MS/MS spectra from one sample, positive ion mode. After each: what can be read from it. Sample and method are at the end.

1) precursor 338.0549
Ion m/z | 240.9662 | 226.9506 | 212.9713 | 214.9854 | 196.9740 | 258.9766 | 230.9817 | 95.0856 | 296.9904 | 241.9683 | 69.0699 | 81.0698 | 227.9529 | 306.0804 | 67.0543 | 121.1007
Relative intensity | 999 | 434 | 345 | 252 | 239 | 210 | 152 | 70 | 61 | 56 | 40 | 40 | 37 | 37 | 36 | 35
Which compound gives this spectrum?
Reads as inorganic or metal-containing ion. Retention 23 s.

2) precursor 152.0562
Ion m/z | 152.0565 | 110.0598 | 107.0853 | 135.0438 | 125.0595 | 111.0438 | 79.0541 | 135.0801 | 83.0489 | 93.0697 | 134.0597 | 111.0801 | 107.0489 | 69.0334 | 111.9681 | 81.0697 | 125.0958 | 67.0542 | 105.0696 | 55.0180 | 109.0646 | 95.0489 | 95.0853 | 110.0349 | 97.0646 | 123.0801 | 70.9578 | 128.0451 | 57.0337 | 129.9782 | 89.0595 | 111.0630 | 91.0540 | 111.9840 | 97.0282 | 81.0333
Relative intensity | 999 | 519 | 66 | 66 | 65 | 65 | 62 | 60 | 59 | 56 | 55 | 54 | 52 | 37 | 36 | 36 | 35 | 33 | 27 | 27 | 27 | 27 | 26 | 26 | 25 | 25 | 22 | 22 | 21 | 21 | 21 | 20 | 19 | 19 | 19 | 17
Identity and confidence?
Best ion formula, uncertain: C5H6N5O+. Retention 23 s.

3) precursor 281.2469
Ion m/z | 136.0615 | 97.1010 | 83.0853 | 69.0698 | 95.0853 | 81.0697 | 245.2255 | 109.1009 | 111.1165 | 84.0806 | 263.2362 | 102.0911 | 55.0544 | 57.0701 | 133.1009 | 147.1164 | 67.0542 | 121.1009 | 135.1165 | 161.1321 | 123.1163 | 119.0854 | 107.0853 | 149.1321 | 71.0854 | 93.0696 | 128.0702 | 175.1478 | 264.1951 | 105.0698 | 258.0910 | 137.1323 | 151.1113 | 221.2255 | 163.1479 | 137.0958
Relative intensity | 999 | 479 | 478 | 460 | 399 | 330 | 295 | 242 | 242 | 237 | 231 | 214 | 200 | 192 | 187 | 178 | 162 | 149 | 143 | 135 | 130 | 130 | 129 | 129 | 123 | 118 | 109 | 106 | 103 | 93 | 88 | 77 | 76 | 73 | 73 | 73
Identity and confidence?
Neutral losses: H2O to 263.2362, 2 H2O to 245.2255. Fragments with one fitting formula: 111.1165 C8H15+, 109.1009 C8H13+, 97.1010 C7H13+, 95.0853 C7H11+, 83.0853 C6H11+, 81.0697 C6H9+, 69.0698 C5H9+, 55.0544 C4H7+. Retention 24 s.

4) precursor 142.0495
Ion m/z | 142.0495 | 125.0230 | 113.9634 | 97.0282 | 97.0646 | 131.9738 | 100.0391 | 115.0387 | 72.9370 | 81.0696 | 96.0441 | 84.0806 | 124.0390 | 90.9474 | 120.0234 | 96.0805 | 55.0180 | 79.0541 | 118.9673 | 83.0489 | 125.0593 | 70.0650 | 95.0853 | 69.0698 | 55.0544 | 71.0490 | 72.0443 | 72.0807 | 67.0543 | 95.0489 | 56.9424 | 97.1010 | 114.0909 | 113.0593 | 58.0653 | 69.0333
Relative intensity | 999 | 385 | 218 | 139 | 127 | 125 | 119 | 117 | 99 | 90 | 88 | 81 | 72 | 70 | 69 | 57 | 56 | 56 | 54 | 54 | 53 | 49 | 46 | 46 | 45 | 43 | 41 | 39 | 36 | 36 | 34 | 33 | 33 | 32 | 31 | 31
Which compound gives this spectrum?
Neutral losses: NH3 to 125.0230, HCN to 115.0387, C2H2O to 100.0391, CH3NO to 97.0282. Composition C6H8NO3+; not identified further. This scan alone may not settle the call. Retention 24 s.

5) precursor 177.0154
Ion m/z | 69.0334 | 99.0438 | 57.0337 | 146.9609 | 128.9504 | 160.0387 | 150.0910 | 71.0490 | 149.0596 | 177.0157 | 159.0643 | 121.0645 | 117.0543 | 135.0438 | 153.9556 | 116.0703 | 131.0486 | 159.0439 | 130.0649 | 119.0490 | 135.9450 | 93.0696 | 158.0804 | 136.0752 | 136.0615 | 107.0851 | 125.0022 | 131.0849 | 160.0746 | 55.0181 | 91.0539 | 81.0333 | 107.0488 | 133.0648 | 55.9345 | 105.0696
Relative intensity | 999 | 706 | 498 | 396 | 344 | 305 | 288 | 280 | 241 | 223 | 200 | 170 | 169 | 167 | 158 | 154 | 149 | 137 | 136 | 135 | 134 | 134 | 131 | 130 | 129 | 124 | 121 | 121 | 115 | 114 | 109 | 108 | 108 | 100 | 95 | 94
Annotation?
Composition C7H6NaO4+; not identified further. Another ion of the same compound would help confirm this. Some main peaks are unassigned, so the spectrum may be mixed. Retention 25 s.

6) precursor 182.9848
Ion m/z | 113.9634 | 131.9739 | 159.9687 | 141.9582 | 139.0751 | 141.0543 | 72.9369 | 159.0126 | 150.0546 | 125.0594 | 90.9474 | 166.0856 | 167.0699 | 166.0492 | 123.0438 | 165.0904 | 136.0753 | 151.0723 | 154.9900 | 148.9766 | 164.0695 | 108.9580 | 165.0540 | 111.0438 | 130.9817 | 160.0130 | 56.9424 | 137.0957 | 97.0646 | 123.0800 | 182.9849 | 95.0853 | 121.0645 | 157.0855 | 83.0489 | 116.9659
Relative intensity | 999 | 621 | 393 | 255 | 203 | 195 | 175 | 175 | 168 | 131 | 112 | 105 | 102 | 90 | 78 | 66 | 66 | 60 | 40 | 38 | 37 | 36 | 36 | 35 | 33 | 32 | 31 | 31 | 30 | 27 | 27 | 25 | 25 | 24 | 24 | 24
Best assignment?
Probably not a sample metabolite as such: iron adduct ion, FeC5H7N2O2+. This scan alone may not settle the call. Retention 26 s.

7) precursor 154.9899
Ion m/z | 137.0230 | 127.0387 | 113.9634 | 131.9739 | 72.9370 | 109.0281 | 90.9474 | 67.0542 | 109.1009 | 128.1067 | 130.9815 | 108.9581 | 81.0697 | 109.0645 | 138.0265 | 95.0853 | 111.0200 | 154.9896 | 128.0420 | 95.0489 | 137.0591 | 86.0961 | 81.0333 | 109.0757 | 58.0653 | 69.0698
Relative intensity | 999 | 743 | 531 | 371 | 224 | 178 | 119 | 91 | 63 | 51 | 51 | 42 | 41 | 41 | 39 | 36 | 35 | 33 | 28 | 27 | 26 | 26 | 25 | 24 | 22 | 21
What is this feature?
Probably not a sample metabolite as such: iron adduct ion, FeC4H7N2O+. Retention 26 s.

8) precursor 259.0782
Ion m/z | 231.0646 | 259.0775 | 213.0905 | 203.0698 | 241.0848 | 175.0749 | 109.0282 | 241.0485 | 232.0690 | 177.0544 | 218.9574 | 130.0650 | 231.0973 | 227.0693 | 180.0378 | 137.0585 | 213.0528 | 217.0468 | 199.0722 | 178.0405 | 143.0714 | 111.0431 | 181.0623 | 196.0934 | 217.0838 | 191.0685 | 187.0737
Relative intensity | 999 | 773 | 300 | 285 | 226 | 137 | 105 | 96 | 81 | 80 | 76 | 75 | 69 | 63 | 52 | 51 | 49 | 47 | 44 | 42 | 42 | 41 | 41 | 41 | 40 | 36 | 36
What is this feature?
Best ion formula, uncertain: C9H16NaO7+. Another ion of the same compound would help confirm this. Retention 26 s.

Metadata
Species: Alternaria
MS platform: Q Exactive
Study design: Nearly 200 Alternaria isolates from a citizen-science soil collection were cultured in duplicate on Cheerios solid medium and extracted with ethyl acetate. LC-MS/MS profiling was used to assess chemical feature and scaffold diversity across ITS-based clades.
Time: 3 weeks
Material: fungal culture extract
Method: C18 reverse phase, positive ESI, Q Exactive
Extract: ethyl acetate
Project: Chemical and Genetic Fungal Diversity
MassIVE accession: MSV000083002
